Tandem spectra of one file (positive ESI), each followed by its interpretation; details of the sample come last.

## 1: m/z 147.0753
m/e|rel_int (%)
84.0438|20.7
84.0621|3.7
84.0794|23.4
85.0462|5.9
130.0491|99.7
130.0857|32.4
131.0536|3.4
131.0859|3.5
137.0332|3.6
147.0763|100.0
Likely formula C5H10N2O3 ([M+H]+, ion C5H11N2O3+). Class: Carboxylic acids and derivatives. Estimated probability 0.85. RT 0.3 min.
Fragment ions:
84.0438 C4H6NO+
130.0491 C5H8NO3+
147.0763 precursor
Chance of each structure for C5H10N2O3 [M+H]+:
0.20 Glutamine, NC(=O)CCC(N)C(=O)O
0.05 4,5-diamino-2-oxopentanoic acid, NCC(N)CC(=O)C(=O)O
0.75 other

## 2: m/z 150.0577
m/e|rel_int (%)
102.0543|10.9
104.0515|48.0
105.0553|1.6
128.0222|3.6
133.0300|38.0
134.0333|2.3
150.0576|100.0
Likely Methionine, CSCCC(N)C(=O)O (C5H11NO2S, [M+H]+). Class: Carboxylic acids and derivatives. A better scan would help confirm this. Estimated probability 0.80. RT 0.4 min.
Fragment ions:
102.0543 C4H8NO2+
104.0515 C4H10NS+
150.0576 precursor
Chance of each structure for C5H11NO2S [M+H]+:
0.80 Methionine, CSCCC(N)C(=O)O
0.20 other

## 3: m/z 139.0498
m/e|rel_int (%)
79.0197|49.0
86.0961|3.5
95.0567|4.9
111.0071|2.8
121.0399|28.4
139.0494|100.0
Likely formula C6H6N2O2 ([M+H]+, ion C6H7N2O2+). RT 0.4 min.

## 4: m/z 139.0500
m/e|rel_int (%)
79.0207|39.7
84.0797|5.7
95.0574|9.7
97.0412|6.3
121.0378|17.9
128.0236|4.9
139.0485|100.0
The ion is C6H7N2O2+. A better scan would help confirm this. RT 0.4 min.

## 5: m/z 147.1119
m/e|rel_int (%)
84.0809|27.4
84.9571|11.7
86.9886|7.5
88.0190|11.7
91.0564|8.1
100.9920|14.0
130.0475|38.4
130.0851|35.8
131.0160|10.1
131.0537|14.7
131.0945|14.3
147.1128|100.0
Tentative composition C6H15N2O2+. RT 0.4 min.

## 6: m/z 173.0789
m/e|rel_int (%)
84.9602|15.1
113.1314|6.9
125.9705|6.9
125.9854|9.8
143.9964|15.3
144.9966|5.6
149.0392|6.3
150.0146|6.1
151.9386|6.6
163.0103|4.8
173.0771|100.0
Likely inorganic or metal-containing ion. A better scan would help confirm this. Estimated probability 0.75. RT 0.5 min.

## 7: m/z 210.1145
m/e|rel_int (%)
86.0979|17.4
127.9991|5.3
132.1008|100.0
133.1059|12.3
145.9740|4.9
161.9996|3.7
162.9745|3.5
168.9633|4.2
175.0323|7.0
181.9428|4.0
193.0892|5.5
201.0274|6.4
Ranked ion formulas (unconfirmed): C8H20NO3S+ (31% of fragment height). RT 0.5 min.

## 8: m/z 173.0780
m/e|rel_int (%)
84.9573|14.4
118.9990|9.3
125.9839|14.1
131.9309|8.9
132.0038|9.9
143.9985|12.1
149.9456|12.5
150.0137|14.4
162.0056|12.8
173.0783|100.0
Likely inorganic or metal-containing ion. A better scan would help confirm this. Estimated probability 0.74. RT 0.5 min.

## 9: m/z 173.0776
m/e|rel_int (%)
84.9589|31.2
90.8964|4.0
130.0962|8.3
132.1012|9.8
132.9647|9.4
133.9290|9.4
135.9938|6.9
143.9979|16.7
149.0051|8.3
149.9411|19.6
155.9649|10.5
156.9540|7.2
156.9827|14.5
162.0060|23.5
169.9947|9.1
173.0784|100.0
Likely inorganic or metal-containing ion. A better scan would help confirm this. Estimated probability 0.63. RT 0.6 min.

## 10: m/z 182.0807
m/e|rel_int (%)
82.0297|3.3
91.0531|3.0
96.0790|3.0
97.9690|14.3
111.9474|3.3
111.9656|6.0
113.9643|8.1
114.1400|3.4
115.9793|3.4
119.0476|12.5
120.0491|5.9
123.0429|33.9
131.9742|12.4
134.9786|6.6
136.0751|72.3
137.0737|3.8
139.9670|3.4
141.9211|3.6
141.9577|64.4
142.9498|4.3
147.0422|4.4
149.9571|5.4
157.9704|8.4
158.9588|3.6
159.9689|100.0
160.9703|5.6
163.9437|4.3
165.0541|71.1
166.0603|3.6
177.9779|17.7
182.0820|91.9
The ion is C9H12NO3+. RT 0.7 min.

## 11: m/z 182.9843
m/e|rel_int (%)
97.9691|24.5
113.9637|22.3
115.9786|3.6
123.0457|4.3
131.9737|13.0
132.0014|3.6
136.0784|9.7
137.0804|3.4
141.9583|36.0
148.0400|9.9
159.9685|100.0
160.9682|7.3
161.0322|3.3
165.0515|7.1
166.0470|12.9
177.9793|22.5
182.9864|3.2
Likely inorganic or metal-containing ion. Estimated probability 0.80. RT 0.7 min.

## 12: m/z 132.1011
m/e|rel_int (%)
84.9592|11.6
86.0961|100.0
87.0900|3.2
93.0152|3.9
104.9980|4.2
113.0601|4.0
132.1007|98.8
Tentatively Leucine, CC(C)CC(N)C(=O)O or a related isomer (C6H13NO2, [M+H]+). Class: Carboxylic acids and derivatives. Estimated probability 0.61. RT 0.7 min.
Fragment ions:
86.0961 C5H12N+
132.1007 precursor
Chance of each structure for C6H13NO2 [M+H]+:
0.61 Leucine, CC(C)CC(N)C(=O)O
0.06 Isoleucine, CCC(C)C(N)C(=O)O
0.33 other

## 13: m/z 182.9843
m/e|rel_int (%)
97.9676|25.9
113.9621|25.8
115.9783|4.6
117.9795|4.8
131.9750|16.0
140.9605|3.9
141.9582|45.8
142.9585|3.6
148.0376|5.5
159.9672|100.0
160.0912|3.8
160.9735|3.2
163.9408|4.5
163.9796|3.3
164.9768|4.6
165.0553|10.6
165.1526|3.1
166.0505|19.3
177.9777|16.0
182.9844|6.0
Likely inorganic or metal-containing ion. Estimated probability 0.80. RT 0.7 min.

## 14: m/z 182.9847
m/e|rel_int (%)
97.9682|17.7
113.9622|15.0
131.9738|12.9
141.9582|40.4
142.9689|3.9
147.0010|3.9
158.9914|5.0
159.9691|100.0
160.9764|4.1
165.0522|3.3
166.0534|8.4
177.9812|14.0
Likely inorganic or metal-containing ion. Estimated probability 0.80. RT 0.7 min.

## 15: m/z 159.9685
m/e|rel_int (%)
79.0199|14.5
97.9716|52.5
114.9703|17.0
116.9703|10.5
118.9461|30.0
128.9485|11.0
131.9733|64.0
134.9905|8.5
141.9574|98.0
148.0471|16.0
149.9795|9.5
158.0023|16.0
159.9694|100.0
Tentative composition C4H2NO4S+. A better scan would help confirm this. RT 0.8 min.

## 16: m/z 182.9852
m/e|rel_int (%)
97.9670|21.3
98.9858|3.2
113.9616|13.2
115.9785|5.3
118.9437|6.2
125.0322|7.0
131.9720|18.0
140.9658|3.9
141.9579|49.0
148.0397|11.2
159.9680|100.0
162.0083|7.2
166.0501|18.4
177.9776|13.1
Likely inorganic or metal-containing ion. Estimated probability 0.80. RT 0.8 min.

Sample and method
Sample origin: Mus musculus
Instrument: maXis
Preparation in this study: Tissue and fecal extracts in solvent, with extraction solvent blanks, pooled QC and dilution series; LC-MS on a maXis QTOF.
Project: CalTech murine model autism study
Keywords: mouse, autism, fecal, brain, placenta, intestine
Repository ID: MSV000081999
